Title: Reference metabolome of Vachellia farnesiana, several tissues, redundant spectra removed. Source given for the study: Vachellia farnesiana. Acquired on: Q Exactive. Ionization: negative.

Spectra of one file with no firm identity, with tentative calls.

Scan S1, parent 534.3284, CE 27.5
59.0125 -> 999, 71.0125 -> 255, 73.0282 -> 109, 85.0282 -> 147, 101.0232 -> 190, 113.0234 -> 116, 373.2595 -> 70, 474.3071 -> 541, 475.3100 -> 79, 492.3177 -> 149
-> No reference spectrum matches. No formula scored well. Precursor loses C2H2O to 492.3177, C2H4O2 to 474.3071.

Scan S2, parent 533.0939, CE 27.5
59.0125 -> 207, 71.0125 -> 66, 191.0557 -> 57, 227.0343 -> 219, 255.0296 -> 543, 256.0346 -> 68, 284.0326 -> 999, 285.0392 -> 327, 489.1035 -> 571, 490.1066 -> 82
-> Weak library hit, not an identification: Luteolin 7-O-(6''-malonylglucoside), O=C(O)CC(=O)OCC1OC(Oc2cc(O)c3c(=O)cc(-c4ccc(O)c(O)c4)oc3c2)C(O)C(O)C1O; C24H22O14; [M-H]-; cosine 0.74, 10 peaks. No formula scored well.

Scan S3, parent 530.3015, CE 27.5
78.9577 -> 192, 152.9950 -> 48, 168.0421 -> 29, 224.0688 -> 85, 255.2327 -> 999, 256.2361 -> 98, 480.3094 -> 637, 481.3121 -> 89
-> Likely the lipid LPC 16:0 (C24H50NO7P, [M+Cl]-). Estimated probability 0.85.
Peak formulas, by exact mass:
- 255.2327 = C16H31O2-

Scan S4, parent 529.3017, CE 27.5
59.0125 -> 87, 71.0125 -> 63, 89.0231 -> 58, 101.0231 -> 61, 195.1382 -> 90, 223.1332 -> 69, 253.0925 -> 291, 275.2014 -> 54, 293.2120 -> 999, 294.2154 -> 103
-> Tentatively the lipid MGMG 18:3;O (C27H46O10, [M-H]-). Estimated probability 0.59.
Peak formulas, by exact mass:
- 293.2120 = C18H29O3-
- 275.2014 = C18H27O2-
- 253.0925 = C9H17O8-

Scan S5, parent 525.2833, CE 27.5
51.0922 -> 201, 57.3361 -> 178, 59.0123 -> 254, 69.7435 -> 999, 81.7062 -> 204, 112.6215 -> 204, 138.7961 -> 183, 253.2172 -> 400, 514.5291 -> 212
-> Ion formula probably C24H46O10P-. Much of the strong signal is not assigned to this ion.

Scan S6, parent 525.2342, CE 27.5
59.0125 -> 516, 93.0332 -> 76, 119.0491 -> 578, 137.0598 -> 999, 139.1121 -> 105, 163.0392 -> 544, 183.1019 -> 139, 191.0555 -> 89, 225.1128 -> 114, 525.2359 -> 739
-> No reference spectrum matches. No formula scored well.

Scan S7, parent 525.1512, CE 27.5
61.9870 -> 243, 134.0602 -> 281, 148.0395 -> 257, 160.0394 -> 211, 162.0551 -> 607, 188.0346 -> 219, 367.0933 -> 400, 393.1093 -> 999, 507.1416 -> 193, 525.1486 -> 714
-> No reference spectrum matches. No formula scored well. Precursor loses H2O to 507.1416, C5H8O4 to 393.1093.

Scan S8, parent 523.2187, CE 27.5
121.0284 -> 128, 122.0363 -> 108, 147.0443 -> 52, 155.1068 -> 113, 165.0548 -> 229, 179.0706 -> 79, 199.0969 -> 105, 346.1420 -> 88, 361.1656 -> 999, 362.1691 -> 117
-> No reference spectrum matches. No formula scored well. Precursor loses C6H10O5 to 361.1656. Small ions: 122.0363 C5H4N3O-.

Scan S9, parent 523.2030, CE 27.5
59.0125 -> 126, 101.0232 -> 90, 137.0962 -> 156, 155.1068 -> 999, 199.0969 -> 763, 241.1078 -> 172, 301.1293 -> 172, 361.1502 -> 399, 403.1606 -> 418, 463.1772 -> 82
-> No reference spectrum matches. No formula scored well. Precursor loses C6H10O5 to 361.1502, C12H20O10 to 199.0969.

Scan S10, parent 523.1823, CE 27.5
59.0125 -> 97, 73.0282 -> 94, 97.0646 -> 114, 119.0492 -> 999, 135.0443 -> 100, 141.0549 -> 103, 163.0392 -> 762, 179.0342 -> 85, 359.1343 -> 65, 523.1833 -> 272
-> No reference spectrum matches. Formula candidates: C26H27N4O8- (93% of fragment height).

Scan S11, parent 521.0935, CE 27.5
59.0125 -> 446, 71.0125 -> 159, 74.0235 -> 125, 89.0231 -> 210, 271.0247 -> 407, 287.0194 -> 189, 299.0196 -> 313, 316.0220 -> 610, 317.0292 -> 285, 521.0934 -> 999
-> [M-H]- of C23H22O14; a weak lead is Myricetin 3-(6-acetylgalactoside), CC(=O)OCC1OC(Oc2c(-c3cc(O)c(O)c(O)c3)oc3cc(O)cc(O)c3c2=O)C(O)C(O)C1O or something close to it.

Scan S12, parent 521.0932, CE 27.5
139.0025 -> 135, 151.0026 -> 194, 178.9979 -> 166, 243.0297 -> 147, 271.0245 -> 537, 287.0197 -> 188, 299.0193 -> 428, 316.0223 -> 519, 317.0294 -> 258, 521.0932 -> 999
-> [M-H]- of C23H22O14; a weak lead is Myricetin 3-(6-acetylgalactoside), CC(=O)OCC1OC(Oc2c(-c3cc(O)c(O)c(O)c3)oc3cc(O)cc(O)c3c2=O)C(O)C(O)C1O or something close to it. Likely class: Flavonoids. Estimated probability 0.51.
Peak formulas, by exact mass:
- 521.0932 = C23H21O14- (precursor)
- 316.0223 = C15H8O8-•
- 243.0297 = C13H7O5-

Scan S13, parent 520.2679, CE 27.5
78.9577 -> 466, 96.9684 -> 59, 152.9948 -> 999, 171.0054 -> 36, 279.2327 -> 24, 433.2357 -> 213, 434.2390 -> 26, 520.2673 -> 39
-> Ion formula probably C24H43NO9P-. The call may need more than this one scan.

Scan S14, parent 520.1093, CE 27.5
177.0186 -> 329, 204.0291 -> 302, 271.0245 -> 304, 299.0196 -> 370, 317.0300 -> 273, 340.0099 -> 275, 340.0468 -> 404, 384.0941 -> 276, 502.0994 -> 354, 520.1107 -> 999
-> C23H22NO13-; most likely C23H23NO13 as [M-H]-. No structure assigned. Estimated probability 0.80.
Peak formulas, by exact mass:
- 520.1107 = C23H22NO13- (precursor)
- 502.0994 = C23H20NO12- (H2O lost)
- 384.0941 = C16H18NO10-
- 340.0468 = C17H10NO7-
- 317.0300 = C15H9O8-
- 177.0186 = C9H5O4-

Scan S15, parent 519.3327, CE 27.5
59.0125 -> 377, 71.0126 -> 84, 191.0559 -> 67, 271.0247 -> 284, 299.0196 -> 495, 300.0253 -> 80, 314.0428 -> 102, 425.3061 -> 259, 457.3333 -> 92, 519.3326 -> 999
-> The ion is C30H47O7-.

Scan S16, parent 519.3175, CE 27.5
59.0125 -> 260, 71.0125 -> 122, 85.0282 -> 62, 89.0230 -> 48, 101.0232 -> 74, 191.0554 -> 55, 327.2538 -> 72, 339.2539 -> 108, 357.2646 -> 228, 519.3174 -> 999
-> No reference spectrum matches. No formula scored well. Precursor loses C6H10O5 to 357.2646, C6H12O6 to 339.2539.

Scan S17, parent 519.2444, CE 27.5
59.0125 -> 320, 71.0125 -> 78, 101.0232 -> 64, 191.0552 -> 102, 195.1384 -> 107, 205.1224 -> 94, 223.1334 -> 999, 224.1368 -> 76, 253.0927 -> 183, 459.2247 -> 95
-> Ion formula probably C24H39O12-. The call may need more than this one scan. Estimated probability 0.61.
Peak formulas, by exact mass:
- 459.2247 = C22H35O10- (C2H4O2 lost)
- 253.0927 = C9H17O8-
- 223.1334 = C13H19O3-
- 195.1384 = C12H19O2-

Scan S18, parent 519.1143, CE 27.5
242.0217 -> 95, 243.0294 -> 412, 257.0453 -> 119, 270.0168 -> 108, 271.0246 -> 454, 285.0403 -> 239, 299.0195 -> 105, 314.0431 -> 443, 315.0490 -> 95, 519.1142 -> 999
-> [M-H]- of C24H24O13; a weak lead is isorhamnetin 3-(6''-acetylgalactoside), COc1cc(-c2oc3cc(O)cc(O)c3c(=O)c2OC2OC(COC(C)=O)C(O)C(O)C2O)ccc1O or something close to it. Likely class: Flavonoids. Estimated probability 0.52.
Candidates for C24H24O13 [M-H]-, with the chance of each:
- isorhamnetin 3-(6''-acetylgalactoside), COc1cc(-c2oc3cc(O)cc(O)c3c(=O)c2OC2OC(COC(C)=O)C(O)C(O)C2O)ccc1O (0.35)
- something else (0.65)
Peak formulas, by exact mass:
- 519.1142 = C24H23O13- (precursor)
- 314.0431 = C16H10O7-•
- 285.0403 = C15H9O6-
- 257.0453 = C14H9O5-
- 243.0294 = C13H7O5-

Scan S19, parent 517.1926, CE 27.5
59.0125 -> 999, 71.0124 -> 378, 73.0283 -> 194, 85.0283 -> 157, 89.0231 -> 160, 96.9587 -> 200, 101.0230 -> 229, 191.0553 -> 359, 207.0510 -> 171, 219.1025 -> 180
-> The ion is C23H33O13-.

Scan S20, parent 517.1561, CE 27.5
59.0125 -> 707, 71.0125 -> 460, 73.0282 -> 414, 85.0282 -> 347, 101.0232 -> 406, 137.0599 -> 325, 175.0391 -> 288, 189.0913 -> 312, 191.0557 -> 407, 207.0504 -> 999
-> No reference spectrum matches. No formula scored well.

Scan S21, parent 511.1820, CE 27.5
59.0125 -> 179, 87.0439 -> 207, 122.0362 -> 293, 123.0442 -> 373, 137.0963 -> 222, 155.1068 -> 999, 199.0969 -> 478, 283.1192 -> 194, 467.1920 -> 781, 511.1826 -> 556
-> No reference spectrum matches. No formula scored well. Precursor loses CO2 to 467.1920. Small ions: 122.0362 C5H4N3O-.

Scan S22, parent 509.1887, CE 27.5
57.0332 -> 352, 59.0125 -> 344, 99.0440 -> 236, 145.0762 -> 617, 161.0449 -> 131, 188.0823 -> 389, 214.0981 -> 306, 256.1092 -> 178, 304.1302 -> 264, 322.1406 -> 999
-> C22H29N4O10-; most likely C22H30N4O10 as [M-H]-. No structure assigned. Estimated probability 0.78.
Peak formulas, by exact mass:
- 322.1406 = C15H20N3O5-
- 304.1302 = C15H18N3O4-
- 256.1092 = C14H14N3O2-
- 214.0981 = C12H12N3O-
- 188.0823 = C10H10N3O-
- 161.0449 = C6H9O5-

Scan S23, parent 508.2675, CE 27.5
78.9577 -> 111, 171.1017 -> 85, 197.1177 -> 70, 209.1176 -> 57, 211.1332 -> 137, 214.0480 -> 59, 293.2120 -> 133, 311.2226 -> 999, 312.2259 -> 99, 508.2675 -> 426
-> Tentatively the lipid LPE 18:2;O2 (C23H44NO9P, [M-H]-). Estimated probability 0.67.
Peak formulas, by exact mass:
- 508.2675 = C23H43NO9P- (precursor)
- 311.2226 = C18H31O4-
- 293.2120 = C18H29O3-
- 214.0480 = C5H13NO6P-
- 209.1176 = C12H17O3-
- 197.1177 = C11H17O3-

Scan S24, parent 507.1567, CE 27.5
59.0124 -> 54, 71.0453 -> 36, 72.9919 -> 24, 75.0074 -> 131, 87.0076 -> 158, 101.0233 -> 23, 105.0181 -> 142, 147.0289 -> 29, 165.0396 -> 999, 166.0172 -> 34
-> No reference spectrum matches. Formula candidates: C22H29N4O6P2- (85% of fragment height).

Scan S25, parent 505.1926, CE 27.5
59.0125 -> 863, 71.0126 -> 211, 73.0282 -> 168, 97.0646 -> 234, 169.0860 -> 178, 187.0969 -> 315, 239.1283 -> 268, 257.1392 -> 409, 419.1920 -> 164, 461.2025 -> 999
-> C22H33O13-; most likely C22H34O13 as [M-H]-. No structure assigned. Estimated probability 0.72.
Peak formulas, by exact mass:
- 461.2025 = C21H33O11- (CO2 lost)
- 419.1920 = C19H31O10- (C3H2O3 lost)
- 257.1392 = C13H21O5-
- 239.1283 = C13H19O4-
- 187.0969 = C9H15O4-

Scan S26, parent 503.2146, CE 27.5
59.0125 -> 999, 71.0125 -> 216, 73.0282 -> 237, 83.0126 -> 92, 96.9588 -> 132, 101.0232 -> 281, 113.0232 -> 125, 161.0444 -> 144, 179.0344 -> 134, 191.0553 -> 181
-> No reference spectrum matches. Formula candidates: C24H31N4O8- (88% of fragment height).

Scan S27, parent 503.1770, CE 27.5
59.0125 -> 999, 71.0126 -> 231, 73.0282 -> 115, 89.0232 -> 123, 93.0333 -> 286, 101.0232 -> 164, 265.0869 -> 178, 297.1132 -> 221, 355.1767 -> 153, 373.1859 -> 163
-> C22H31O13-; most likely C22H32O13 as [M-H]-. No structure assigned.

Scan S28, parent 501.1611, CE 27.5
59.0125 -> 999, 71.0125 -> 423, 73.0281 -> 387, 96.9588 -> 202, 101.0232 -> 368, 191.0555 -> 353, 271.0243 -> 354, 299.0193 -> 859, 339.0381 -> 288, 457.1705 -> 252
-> C22H29O13-; most likely C22H30O13 as [M-H]-. No structure assigned.

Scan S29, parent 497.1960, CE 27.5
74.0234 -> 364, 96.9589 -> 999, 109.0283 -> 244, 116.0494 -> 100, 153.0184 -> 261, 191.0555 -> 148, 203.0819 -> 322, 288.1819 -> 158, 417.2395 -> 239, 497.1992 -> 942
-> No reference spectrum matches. No formula scored well. Precursor loses SO3 to 417.2395.

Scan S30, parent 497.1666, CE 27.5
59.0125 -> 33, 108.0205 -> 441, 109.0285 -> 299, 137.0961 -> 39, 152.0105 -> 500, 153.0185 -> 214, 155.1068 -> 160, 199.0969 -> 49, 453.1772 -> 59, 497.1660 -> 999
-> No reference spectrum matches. No formula scored well. Precursor loses CO2 to 453.1772. Small ions: 108.0205 C4H2N3O-.

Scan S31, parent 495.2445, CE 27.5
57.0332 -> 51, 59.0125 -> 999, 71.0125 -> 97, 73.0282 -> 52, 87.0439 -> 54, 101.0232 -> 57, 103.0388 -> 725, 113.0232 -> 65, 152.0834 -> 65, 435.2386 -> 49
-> Ion formula probably C22H39O12-. The call may need more than this one scan.

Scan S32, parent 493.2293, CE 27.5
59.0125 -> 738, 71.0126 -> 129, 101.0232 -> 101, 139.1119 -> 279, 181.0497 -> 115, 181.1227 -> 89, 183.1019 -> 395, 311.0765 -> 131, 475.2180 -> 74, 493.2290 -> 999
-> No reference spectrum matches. Formula candidates: C23H33N4O8- (89% of fragment height).

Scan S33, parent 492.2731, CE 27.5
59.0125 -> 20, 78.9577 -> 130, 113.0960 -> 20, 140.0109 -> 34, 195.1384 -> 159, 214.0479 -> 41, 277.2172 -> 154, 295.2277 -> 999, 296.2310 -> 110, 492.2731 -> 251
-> Tentatively the lipid LPE 18:2;O (C23H44NO8P, [M-H]-). Estimated probability 0.91.
Peak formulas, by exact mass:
- 492.2731 = C23H43NO8P- (precursor)
- 295.2277 = C18H31O3-
- 277.2172 = C18H29O2-
- 214.0479 = C5H13NO6P-
- 195.1384 = C12H19O2-

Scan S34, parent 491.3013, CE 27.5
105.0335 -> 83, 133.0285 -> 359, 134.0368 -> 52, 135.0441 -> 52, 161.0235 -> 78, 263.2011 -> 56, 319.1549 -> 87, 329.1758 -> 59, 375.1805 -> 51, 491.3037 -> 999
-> Ion formula probably C28H43O7-.
